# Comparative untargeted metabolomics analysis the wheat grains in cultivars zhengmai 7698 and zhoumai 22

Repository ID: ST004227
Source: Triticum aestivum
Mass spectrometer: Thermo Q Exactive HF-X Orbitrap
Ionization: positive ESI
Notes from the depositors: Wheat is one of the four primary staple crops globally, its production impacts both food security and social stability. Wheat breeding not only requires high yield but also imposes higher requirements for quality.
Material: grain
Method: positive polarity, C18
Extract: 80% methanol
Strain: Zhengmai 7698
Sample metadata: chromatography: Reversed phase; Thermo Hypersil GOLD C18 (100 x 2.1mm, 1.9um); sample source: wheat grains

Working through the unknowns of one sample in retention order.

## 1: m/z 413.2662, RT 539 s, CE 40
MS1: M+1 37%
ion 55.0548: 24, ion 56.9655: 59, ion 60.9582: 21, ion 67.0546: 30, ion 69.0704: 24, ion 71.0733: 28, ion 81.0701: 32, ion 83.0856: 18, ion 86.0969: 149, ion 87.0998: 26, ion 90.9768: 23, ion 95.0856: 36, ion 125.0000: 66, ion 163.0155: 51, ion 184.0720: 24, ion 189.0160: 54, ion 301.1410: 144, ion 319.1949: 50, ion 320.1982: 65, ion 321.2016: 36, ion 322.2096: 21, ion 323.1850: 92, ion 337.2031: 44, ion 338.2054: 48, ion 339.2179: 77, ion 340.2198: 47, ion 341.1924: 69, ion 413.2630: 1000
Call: By mass alone: 95.0856 C7H11+, 86.0969 C5H12N+, 81.0701 C6H9+, 67.0546 C5H7+, 55.0548 C4H7+.

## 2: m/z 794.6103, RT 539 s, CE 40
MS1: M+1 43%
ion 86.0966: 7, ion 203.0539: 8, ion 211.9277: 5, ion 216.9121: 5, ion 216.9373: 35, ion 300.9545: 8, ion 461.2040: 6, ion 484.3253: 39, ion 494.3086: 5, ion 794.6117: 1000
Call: Ion formula probably C44H85NNaO9+. Another ion of the same compound would help confirm this.

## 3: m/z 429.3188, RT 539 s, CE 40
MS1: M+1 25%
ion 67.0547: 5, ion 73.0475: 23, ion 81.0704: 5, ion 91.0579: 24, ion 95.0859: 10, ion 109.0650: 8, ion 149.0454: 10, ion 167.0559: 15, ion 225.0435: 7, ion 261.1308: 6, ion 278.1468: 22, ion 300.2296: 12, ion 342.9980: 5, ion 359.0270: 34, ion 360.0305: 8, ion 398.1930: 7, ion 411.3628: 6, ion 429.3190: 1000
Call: Reads as siloxane background ion.

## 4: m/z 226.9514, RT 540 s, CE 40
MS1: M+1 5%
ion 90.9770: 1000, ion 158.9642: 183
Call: Probably not a sample metabolite as such: salt cluster ion, C3HO4F3Na3+.

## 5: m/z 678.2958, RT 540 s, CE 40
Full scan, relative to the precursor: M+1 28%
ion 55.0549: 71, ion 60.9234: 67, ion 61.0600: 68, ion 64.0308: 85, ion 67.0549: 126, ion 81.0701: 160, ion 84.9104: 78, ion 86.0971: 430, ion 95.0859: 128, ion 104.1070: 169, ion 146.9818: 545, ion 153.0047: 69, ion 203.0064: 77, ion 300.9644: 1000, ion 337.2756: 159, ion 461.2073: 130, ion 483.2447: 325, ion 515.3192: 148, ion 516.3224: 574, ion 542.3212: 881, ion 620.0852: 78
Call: By mass alone: 104.1070 C5H14NO+, 95.0859 C7H11+, 86.0971 C5H12N+, 81.0701 C6H9+, 67.0549 C5H7+.

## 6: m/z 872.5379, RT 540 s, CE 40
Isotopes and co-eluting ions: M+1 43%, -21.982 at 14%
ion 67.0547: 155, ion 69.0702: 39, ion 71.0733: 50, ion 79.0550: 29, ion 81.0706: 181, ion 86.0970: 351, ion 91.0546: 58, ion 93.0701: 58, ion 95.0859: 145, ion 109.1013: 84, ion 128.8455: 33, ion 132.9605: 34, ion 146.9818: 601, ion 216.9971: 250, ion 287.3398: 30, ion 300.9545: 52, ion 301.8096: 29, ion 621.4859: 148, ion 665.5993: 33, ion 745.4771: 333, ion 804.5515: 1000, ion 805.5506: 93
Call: By mass alone: 109.1013 C8H13+, 95.0859 C7H11+, 86.0970 C5H12N+, 81.0706 C6H9+, 67.0547 C5H7+.

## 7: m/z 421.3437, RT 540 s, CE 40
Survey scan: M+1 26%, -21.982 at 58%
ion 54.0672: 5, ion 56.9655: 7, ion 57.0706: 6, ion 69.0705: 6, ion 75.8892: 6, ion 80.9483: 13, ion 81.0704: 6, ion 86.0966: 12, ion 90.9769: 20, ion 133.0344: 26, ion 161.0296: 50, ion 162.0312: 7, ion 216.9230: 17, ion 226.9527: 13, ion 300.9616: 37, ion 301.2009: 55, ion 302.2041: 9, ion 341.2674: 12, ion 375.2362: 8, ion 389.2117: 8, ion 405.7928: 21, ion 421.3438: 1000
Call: By mass alone: 86.0966 C5H12N+, 81.0704 C6H9+, 69.0705 C5H9+, 57.0706 C4H9+.

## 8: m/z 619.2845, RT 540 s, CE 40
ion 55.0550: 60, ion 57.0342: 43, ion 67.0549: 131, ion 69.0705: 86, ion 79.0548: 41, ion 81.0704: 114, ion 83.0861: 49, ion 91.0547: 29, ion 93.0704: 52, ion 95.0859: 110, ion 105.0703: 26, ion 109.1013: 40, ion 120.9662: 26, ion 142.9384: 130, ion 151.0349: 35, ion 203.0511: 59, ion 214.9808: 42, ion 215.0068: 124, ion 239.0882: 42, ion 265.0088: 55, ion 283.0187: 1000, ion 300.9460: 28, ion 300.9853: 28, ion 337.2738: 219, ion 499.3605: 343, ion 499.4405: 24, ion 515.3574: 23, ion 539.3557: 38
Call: Tentatively the lipid LPI 18:2 (C27H49O12P, [M+Na]+). The spectrum may be mixed.

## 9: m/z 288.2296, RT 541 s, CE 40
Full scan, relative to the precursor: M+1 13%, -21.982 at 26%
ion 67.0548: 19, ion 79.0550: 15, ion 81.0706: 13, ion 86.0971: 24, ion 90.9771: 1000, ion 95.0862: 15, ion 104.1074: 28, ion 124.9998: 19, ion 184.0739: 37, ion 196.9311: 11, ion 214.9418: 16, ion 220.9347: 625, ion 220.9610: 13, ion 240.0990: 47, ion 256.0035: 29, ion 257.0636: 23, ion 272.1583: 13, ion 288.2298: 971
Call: The ion is C17H31NNaO+. Another ion of the same compound would help confirm this. Some main peaks are unassigned, so the spectrum may be mixed.

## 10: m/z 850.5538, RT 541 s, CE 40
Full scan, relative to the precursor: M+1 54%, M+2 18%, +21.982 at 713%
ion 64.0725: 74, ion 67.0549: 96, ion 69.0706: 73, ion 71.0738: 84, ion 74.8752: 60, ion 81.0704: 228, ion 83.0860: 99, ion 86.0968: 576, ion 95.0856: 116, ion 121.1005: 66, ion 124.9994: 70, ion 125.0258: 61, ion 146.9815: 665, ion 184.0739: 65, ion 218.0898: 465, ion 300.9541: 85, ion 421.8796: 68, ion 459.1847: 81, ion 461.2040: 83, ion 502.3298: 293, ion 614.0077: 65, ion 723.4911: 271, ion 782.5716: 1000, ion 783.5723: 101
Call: By mass alone: 95.0856 C7H11+, 86.0968 C5H12N+, 83.0860 C6H11+, 81.0704 C6H9+, 67.0549 C5H7+.

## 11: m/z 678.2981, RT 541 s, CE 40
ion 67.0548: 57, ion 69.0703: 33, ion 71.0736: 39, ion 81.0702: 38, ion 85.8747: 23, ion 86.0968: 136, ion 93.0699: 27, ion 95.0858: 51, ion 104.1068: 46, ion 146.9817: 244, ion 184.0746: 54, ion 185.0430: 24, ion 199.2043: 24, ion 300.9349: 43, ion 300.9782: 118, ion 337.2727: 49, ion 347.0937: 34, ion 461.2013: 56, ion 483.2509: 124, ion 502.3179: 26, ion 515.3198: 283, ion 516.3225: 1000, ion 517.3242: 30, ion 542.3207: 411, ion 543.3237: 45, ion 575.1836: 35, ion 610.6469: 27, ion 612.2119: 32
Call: By mass alone: 95.0858 C7H11+, 86.0968 C5H12N+, 67.0548 C5H7+. The spectrum may be mixed.

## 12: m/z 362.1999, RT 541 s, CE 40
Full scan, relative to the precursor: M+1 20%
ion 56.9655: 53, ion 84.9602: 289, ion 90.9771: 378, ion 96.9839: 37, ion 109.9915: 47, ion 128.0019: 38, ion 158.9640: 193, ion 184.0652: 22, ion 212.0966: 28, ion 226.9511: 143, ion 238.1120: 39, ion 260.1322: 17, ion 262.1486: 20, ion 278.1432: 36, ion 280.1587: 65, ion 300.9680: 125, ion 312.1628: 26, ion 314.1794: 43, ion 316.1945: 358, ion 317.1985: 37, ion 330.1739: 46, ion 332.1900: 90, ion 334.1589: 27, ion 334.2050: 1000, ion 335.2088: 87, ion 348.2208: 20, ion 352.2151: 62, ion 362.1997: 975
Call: Probably not a sample metabolite as such: calcium adduct ion, CaC16H35N2O2Cl+.

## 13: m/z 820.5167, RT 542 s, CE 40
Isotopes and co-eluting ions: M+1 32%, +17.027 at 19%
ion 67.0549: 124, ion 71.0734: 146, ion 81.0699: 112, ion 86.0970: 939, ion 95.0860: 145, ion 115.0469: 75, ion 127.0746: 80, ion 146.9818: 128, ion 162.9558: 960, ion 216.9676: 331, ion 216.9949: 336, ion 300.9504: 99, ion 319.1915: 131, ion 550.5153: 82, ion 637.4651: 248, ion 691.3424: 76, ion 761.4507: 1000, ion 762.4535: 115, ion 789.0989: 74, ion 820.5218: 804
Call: By mass alone: 95.0860 C7H11+, 86.0970 C5H12N+, 81.0699 C6H9+, 67.0549 C5H7+.

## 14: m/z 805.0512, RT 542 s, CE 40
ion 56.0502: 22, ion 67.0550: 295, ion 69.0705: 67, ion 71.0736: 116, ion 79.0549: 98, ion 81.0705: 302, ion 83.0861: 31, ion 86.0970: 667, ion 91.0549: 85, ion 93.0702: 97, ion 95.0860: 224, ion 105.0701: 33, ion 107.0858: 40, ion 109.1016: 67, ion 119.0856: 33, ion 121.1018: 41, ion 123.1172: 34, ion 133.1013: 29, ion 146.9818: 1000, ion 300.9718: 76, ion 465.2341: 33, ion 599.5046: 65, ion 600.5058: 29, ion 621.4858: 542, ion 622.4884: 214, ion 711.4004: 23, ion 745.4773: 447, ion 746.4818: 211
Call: By mass alone: 95.0860 C7H11+, 86.0970 C5H12N+, 81.0705 C6H9+, 79.0549 C6H7+, 67.0550 C5H7+. The spectrum may be mixed.

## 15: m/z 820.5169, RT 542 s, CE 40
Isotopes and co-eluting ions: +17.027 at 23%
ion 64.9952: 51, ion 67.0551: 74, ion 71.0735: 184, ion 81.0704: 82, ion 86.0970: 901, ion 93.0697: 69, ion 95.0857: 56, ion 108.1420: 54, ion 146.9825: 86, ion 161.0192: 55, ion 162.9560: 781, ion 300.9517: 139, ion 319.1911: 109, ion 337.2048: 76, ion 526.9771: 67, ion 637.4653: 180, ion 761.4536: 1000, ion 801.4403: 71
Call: By mass alone: 95.0857 C7H11+, 93.0697 C7H9+, 86.0970 C5H12N+, 81.0704 C6H9+, 67.0551 C5H7+.

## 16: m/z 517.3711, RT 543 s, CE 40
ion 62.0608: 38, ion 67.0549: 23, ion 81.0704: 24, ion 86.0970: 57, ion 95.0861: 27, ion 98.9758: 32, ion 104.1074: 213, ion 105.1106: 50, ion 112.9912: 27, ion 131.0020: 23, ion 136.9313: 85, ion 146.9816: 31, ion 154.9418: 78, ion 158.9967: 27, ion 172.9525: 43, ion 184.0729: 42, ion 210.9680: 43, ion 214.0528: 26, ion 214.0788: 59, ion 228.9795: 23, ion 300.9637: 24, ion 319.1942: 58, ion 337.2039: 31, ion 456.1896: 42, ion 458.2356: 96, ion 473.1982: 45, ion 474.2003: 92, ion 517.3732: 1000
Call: By mass alone: 104.1074 C5H14NO+, 95.0861 C7H11+, 86.0970 C5H12N+, 81.0704 C6H9+, 62.0608 C2H8NO+. The spectrum may be mixed.

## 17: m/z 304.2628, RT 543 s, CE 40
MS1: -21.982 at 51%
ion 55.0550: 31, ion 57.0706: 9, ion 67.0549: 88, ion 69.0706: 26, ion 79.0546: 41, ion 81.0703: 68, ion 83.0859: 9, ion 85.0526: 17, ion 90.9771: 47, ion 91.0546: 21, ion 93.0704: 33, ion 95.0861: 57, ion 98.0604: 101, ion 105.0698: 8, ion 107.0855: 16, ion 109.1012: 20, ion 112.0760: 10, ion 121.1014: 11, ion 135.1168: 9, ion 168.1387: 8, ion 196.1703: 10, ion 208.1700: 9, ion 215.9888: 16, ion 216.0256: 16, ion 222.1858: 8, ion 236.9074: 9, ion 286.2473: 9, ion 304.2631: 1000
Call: Ion formula probably C20H34NO+.
Possible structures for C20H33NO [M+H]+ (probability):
CCC=CCC=CCC=CCCCCCCCC1=NCCO1 (in silico) 12%
something else 88%

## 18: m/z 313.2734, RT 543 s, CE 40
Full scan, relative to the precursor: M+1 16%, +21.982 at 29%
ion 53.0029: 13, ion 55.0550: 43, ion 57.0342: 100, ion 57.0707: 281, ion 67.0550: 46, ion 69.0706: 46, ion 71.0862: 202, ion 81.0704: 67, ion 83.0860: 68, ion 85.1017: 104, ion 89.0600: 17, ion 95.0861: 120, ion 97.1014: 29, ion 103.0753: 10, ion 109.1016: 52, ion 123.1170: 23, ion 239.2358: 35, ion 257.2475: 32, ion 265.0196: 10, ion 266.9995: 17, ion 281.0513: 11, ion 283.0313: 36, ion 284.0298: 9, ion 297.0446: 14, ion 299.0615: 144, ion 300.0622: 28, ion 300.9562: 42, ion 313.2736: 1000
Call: Probably MG 16:0, C19H38O4, as [M+H-H2O]+.

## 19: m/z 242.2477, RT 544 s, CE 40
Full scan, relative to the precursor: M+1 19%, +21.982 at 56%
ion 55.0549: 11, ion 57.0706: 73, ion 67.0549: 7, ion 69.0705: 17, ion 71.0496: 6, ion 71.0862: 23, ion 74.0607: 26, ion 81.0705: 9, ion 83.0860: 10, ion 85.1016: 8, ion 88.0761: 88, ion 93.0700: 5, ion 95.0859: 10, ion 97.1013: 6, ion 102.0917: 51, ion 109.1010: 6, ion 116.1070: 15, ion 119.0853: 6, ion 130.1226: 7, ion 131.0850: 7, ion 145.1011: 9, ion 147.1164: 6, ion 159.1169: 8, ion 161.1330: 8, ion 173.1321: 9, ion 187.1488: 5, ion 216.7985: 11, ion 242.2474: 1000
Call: Tentatively Pentadecanamide, CCCCCCCCCCCCCCC(N)=O or a related isomer (C15H31NO, [M+H]+). Class: Fatty Acyls.
Possible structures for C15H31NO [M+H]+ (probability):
Pentadecanamide, CCCCCCCCCCCCCCC(N)=O 29%
something else 71%
